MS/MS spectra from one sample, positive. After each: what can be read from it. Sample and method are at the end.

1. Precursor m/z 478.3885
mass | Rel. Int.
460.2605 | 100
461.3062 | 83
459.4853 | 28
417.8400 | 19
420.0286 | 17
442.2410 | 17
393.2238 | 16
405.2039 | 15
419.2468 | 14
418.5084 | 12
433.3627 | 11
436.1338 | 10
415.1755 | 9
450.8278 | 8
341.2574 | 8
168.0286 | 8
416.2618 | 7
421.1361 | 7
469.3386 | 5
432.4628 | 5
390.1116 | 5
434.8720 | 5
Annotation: Tentative composition C29H52NO4+. This scan alone may not settle the call. Much of the strong signal is not assigned to this ion. tR 11.7 min.

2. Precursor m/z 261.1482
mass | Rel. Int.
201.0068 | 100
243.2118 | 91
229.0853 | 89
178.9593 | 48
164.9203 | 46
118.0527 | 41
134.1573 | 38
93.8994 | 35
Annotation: Tentative composition C16H21O3+. This ion alone may not settle the call. tR 11.8 min.

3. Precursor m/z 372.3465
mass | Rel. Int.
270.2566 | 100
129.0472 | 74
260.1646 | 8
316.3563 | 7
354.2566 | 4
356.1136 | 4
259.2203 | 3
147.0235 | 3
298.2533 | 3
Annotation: Tentative composition C22H46NO3+. tR 12.0 min.

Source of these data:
Organism: Homo sapiens
Method: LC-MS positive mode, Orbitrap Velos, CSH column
Extract: modified Folch chloroform/methanol
Material: plasma
Title: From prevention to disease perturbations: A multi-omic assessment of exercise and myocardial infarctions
